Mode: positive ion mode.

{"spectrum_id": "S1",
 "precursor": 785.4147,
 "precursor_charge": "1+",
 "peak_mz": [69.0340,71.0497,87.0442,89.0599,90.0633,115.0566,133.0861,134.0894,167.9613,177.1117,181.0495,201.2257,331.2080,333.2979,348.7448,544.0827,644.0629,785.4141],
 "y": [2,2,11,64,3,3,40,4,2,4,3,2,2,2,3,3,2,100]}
Fragments with one fitting formula: 133.0861 C6H13O3+, 89.0599 C4H9O2+, 87.0442 C4H7O2+. No confident formula. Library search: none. Observed at 134 s.

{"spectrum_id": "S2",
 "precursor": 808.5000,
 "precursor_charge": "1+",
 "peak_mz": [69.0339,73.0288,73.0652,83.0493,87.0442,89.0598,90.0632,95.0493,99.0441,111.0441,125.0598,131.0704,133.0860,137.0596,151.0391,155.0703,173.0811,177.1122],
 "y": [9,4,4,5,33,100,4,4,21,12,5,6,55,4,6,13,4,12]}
Fragments with one fitting formula: 131.0704 C6H11O3+, 125.0598 C7H9O2+, 111.0441 C6H7O2+, 99.0441 C5H7O2+, 89.0598 C4H9O2+, 87.0442 C4H7O2+, 83.0493 C5H7O+, 69.0339 C4H5O+. No confident formula. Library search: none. Observed at 135 s.

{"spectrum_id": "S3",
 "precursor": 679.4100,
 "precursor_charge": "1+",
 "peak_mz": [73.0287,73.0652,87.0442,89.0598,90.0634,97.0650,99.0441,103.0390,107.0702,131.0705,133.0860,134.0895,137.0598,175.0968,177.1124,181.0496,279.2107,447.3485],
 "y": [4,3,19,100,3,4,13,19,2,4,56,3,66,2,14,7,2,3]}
Likely HO-PEG15-OH, OCCOCCOCCOCCOCCOCCOCCOCCOCCOCCOCCOCCOCCOCCOCCO (C30H62O16, [M+H]+). Likely class: Organooxygen compounds. Estimated probability 0.82. Observed at 135 s.
Candidates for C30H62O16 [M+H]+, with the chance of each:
- 0.82 HO-PEG15-OH, OCCOCCOCCOCCOCCOCCOCCOCCOCCOCCOCCOCCOCCOCCOCCO
- 0.18 other
Peak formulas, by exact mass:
- m/z 181.0496 C9H9O4+
- m/z 177.1124 C8H17O4+ (*CCOCCOCCOCCO)
- m/z 137.0598 C8H9O2+
- m/z 133.0860 C6H13O3+ (*CCOCCOCCO)
- m/z 131.0705 C6H11O3+
- m/z 103.0390 C4H7O3+
- m/z 99.0441 C5H7O2+
- m/z 97.0650 C6H9O+
- m/z 89.0598 C4H9O2+ (*CCOCCO)
- m/z 87.0442 C4H7O2+

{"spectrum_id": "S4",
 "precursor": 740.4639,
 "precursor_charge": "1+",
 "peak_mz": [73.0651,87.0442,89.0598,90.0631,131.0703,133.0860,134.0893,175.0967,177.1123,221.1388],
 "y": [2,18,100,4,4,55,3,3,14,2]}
Likely HO-PEG16-OH, OCCOCCOCCOCCOCCOCCOCCOCCOCCOCCOCCOCCOCCOCCOCCOCCO (C32H66O17, [M+NH4]+). Likely class: Organooxygen compounds. Estimated probability 0.84. Observed at 136 s.
Candidates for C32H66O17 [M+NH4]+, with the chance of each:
- 0.84 HO-PEG16-OH, OCCOCCOCCOCCOCCOCCOCCOCCOCCOCCOCCOCCOCCOCCOCCOCCO
- 0.16 other
Peak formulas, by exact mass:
- m/z 177.1123 C8H17O4+ (*CCOCCOCCOCCO)
- m/z 133.0860 C6H13O3+ (*CCOCCOCCO)
- m/z 131.0703 C6H11O3+
- m/z 89.0598 C4H9O2+ (*CCOCCO)
- m/z 87.0442 C4H7O2+

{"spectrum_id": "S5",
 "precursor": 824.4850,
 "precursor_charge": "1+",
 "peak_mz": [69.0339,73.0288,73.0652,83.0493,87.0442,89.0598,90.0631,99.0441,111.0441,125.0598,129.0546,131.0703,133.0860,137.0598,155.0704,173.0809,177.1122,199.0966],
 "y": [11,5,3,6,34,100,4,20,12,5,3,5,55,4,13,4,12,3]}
Best ion formula, uncertain: C36H74NO19+. Estimated probability 0.59. Observed at 136 s.
Candidates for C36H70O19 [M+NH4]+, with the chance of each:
- 0.09 OCCOCCOCCOCCOCCOCCOCCOCCOC1COC2C(OCCOCCOCCOCCOCCOCCOCCO)COC12 (in silico)
- 0.03 OCCOCCOCCOCCOCCOCCOCCOCCOCCOC1COC2C(OCCOCCOCCOCCOCCOCCO)COC12 (in silico)
- 0.88 other
Peak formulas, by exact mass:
- m/z 177.1122 C8H17O4+
- m/z 155.0704 C8H11O3+
- m/z 133.0860 C6H13O3+
- m/z 131.0703 C6H11O3+
- m/z 125.0598 C7H9O2+
- m/z 111.0441 C6H7O2+
- m/z 99.0441 C5H7O2+
- m/z 89.0598 C4H9O2+
- m/z 87.0442 C4H7O2+
- m/z 83.0493 C5H7O+
- m/z 73.0288 C3H5O2+
- m/z 69.0339 C4H5O+

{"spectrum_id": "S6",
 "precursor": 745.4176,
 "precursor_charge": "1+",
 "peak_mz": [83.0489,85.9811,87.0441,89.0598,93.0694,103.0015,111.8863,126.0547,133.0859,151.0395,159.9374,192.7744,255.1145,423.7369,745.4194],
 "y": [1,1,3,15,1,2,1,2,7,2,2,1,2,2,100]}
[M+Na]+ of C32H66O17; a weak lead is HO-PEG16-OH, OCCOCCOCCOCCOCCOCCOCCOCCOCCOCCOCCOCCOCCOCCOCCOCCO or something close to it. Estimated probability 0.68. Observed at 136 s.
Candidates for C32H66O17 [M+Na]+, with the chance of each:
- 0.46 HO-PEG16-OH, OCCOCCOCCOCCOCCOCCOCCOCCOCCOCCOCCOCCOCCOCCOCCOCCO
- 0.54 other
Peak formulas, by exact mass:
- m/z 745.4194 precursor
- m/z 151.0395 C8H7O3+
- m/z 133.0859 C6H13O3+
- m/z 93.0694 C7H9+
- m/z 89.0598 C4H9O2+
- m/z 87.0441 C4H7O2+
- m/z 83.0489 C5H7O+

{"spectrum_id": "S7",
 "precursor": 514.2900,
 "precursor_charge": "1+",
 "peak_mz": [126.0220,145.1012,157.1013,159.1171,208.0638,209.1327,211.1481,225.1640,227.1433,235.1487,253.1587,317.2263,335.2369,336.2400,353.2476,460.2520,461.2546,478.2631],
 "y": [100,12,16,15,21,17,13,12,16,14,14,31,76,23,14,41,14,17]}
Fragments with one fitting formula: 159.1171 C12H15+, 157.1013 C12H13+, 145.1012 C11H13+. No confident formula. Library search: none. Observed at 137 s.

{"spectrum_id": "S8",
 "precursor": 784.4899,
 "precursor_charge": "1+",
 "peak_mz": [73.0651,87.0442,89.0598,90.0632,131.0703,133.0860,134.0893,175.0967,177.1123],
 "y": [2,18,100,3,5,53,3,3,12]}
Likely HO-PEG17-OH, OCCOCCOCCOCCOCCOCCOCCOCCOCCOCCOCCOCCOCCOCCOCCOCCOCCO (C34H70O18, [M+NH4]+). Likely class: Organooxygen compounds. Estimated probability 0.87. Observed at 137 s.
Candidates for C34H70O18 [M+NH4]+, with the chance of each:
- 0.87 HO-PEG17-OH, OCCOCCOCCOCCOCCOCCOCCOCCOCCOCCOCCOCCOCCOCCOCCOCCOCCO
- 0.13 other
Peak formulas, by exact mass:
- m/z 177.1123 C8H17O4+ (*CCOCCOCCOCCO)
- m/z 133.0860 C6H13O3+ (*CCOCCOCCO)
- m/z 131.0703 C6H11O3+
- m/z 89.0598 C4H9O2+ (*CCOCCO)
- m/z 87.0442 C4H7O2+

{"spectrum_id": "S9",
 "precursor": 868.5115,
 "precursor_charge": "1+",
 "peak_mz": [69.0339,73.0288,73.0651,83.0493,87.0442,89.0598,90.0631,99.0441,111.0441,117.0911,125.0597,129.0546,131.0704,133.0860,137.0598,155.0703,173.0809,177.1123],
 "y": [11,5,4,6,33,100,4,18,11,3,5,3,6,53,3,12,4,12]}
Fragments with one fitting formula: 131.0704 C6H11O3+, 111.0441 C6H7O2+, 99.0441 C5H7O2+, 89.0598 C4H9O2+, 87.0442 C4H7O2+, 83.0493 C5H7O+, 69.0339 C4H5O+. No confident formula. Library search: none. Observed at 137 s.

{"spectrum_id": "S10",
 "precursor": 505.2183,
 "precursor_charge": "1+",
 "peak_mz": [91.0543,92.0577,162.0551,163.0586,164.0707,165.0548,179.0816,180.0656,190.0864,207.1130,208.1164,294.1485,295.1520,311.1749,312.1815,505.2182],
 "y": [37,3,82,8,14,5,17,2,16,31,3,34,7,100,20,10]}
[M+H]+ of C25H32N2O9; a weak lead is CC(CCc1ccccc1)NCC(OC1OC(C(=O)O)C(O)C(O)C1O)c1ccc(O)c(C(N)=O)c1 or something close to it. Likely class: Organooxygen compounds. Estimated probability 0.54. Observed at 138 s.
Candidates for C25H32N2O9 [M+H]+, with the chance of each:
- 0.54 CC(CCc1ccccc1)NCC(OC1OC(C(=O)O)C(O)C(O)C1O)c1ccc(O)c(C(N)=O)c1
- 0.46 other
Peak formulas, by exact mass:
- m/z 505.2182 precursor
- m/z 312.1815 C16H26NO5+ loss of C9H7NO4
- m/z 311.1749 C19H23N2O2+ loss of C6H10O7
- m/z 294.1485 C19H20NO2+
- m/z 207.1130 C11H15N2O2+
- m/z 190.0864 C11H12NO2+
- m/z 179.0816 C9H11N2O2+
- m/z 165.0548 C9H9O3+
- m/z 164.0707 C9H10NO2+
- m/z 162.0551 C9H8NO2+
- m/z 91.0543 C7H7+

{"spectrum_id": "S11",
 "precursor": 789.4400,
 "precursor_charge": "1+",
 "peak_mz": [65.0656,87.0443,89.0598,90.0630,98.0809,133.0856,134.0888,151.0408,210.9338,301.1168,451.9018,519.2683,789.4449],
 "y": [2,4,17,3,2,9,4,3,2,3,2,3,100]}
Fragments with one fitting formula: 89.0598 C4H9O2+, 87.0443 C4H7O2+. No confident formula. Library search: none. Observed at 138 s.

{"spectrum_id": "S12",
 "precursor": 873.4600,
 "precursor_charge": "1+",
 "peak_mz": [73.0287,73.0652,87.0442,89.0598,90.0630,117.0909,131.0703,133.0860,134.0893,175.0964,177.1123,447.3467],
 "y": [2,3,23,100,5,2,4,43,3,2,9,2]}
Fragments with one fitting formula: 89.0598 C4H9O2+, 87.0442 C4H7O2+. No confident formula. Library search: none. Observed at 139 s.

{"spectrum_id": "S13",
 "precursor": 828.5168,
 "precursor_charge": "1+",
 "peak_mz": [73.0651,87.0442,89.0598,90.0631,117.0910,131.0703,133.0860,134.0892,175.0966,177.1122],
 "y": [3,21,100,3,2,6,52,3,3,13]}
Likely OCCOCCOCCOCCOCCOCCOCCOCCOCCOCCOCCOCCOCCOCCOCCOCCOCCOCCO (C36H74O19, [M+NH4]+). Likely class: Organooxygen compounds. Estimated probability 0.70. Observed at 139 s.
Candidates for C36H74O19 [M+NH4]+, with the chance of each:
- 0.70 OCCOCCOCCOCCOCCOCCOCCOCCOCCOCCOCCOCCOCCOCCOCCOCCOCCOCCO
- 0.30 other
Peak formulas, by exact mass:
- m/z 177.1122 C8H17O4+ (*CCOCCOCCOCCO)
- m/z 133.0860 C6H13O3+ (*CCOCCOCCO)
- m/z 131.0703 C6H11O3+
- m/z 89.0598 C4H9O2+ (*CCOCCO)
- m/z 87.0442 C4H7O2+

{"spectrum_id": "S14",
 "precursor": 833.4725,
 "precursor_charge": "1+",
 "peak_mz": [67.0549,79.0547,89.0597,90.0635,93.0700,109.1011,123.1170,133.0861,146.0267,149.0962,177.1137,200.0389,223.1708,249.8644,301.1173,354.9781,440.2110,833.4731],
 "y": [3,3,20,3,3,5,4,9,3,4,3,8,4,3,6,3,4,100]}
Best ion formula, uncertain: C36H74NaO19+. This ion alone may not settle the call. Estimated probability 0.71. Observed at 140 s.
Peak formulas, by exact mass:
- m/z 833.4731 precursor
- m/z 149.0962 C10H13O+
- m/z 133.0861 C6H13O3+
- m/z 123.1170 C9H15+
- m/z 109.1011 C8H13+
- m/z 93.0700 C7H9+
- m/z 89.0597 C4H9O2+
- m/z 79.0547 C6H7+
- m/z 67.0549 C5H7+

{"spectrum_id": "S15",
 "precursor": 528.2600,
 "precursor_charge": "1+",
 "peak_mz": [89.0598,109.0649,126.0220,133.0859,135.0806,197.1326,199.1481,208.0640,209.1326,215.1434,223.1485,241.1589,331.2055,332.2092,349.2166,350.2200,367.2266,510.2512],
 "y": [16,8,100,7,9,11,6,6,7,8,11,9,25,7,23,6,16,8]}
Best ion formula, uncertain: C26H42NO8S+. This ion alone may not settle the call. Estimated probability 0.54. Observed at 140 s.
Peak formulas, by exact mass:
- m/z 510.2512 C26H40NO7S+ loss of H2O
- m/z 367.2266 C24H31O3+ loss of C2H11NO5S
- m/z 349.2166 C24H29O2+ loss of C2H13NO6S
- m/z 331.2055 C24H27O+ loss of C2H15NO7S
- m/z 241.1589 C17H21O+
- m/z 223.1485 C17H19+
- m/z 215.1434 C15H19O+
- m/z 209.1326 C16H17+
- m/z 208.0640 C7H14NO4S+
- m/z 199.1481 C15H19+
- m/z 197.1326 C15H17+
- m/z 135.0806 C9H11O+
- m/z 133.0859 C6H13O3+
- m/z 126.0220 C2H8NO3S+
- m/z 109.0649 C7H9O+
- m/z 89.0598 C4H9O2+

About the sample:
Sample origin: Homo sapiens
MS platform: Q Exactive
Material: feces
Method: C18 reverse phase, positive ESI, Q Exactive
Time: day 6
Extract: ethanol-water (9:1)
Repository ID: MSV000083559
